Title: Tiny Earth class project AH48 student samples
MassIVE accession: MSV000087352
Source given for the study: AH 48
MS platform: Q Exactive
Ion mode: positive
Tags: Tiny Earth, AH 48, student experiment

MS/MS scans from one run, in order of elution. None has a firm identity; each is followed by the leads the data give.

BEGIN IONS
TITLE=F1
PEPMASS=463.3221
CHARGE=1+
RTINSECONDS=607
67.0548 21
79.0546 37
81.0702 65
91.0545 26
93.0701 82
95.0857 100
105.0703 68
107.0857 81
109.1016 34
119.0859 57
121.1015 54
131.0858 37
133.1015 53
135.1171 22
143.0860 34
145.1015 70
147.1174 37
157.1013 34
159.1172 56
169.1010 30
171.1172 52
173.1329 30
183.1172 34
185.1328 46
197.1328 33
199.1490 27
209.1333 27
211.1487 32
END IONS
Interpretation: Ion formula probably C31H43O3+.
Fragment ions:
  211.1487 = C16H19+
  209.1333 = C16H17+
  199.1490 = C15H19+
  197.1328 = C15H17+
  185.1328 = C14H17+
  183.1172 = C14H15+
  173.1329 = C13H17+
  171.1172 = C13H15+
  169.1010 = C13H13+
  159.1172 = C12H15+
  157.1013 = C12H13+
  147.1174 = C11H15+
  145.1015 = C11H13+
  143.0860 = C11H11+
  135.1171 = C10H15+
  133.1015 = C10H13+
  131.0858 = C10H11+
  121.1015 = C9H13+
  119.0859 = C9H11+
  109.1016 = C8H13+
  107.0857 = C8H11+
  105.0703 = C8H9+
  95.0857 = C7H11+
  93.0701 = C7H9+
  91.0545 = C7H7+
  81.0702 = C6H9+
  79.0546 = C6H7+
  67.0548 = C5H7+

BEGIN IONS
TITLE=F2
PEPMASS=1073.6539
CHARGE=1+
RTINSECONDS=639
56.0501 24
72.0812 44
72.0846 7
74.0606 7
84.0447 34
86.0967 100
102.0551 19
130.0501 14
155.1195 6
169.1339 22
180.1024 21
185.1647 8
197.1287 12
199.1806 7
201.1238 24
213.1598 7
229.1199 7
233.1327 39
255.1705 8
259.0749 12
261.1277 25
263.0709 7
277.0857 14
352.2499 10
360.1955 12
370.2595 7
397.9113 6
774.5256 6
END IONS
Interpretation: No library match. No formula scored well.

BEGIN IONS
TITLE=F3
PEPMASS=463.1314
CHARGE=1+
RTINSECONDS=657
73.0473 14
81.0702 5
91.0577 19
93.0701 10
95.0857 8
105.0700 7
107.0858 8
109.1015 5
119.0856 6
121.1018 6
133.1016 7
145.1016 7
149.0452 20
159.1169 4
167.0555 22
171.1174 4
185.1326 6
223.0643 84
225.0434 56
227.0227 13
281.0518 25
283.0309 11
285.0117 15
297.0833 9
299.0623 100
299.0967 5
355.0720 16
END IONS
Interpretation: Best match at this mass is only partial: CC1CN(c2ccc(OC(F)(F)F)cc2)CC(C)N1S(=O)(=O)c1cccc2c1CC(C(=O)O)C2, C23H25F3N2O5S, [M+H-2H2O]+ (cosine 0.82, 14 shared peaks). No formula scored well.

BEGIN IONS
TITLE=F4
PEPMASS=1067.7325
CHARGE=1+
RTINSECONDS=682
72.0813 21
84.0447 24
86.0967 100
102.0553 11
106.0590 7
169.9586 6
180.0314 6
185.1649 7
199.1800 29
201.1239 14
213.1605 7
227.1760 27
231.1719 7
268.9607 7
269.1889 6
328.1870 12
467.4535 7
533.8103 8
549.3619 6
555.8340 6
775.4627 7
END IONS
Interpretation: [M+NH4]+ of C54H95N7O13; a weak lead is CCC(C)CCCCCCCCCC1CC(=O)NC(CC(=O)O)C(=O)NC(CC(C)C)C(=O)NC(CC(C)C)C(=O)NC(C(C)C)C(=O)NC(CCC(=O)O)C(=O)NC(CC(C)C)C(=O)NC(CC(C)C)C(=O)O1 or something close to it. Likely class: Peptidomimetics.
Possible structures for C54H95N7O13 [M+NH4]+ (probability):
  Surfactin D, CC(C)CCCCCCCCCCC1CC(=O)NC(CCC(=O)O)C(=O)NC(CC(C)C)C(=O)NC(CC(C)C)C(=O)NC(C(C)C)C(=O)NC(CC(=O)O)C(=O)NC(CC(C)C)C(=O)NC(CC(C)C)C(=O)O1 0.15
  CCC(C)CCCCCCCCCC1CC(=O)NC(CC(=O)O)C(=O)NC(CC(C)C)C(=O)NC(CC(C)C)C(=O)NC(C(C)C)C(=O)NC(CCC(=O)O)C(=O)NC(CC(C)C)C(=O)NC(CC(C)C)C(=O)O1 0.09
  CCCCCCCCCCCCCC1CC(=O)NC(CCC(=O)O)C(=O)NC(CC(C)C)C(=O)NC(CC(C)C)C(=O)NC(C(C)C)C(=O)NC(CC(=O)O)C(=O)NC(CC(C)C)C(=O)NC(CC(C)C)C(=O)O1 (in silico) 0.03
  other 0.73
Fragment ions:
  775.4627 = C43H67O12+
  467.4535 = C25H55N8+
  231.1719 = C11H23N2O3+
  227.1760 = C12H23N2O2+
  213.1605 = C11H21N2O2+
  201.1239 = C9H17N2O3+
  185.1649 = C10H21N2O+
  102.0553 = C4H8NO2+
  86.0967 = C5H12N+
  84.0447 = C4H6NO+
  72.0813 = C4H10N+

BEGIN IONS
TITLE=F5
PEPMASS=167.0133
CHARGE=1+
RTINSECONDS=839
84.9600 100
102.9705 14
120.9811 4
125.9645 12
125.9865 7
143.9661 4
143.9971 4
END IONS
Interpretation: Reads as inorganic or metal-containing ion.
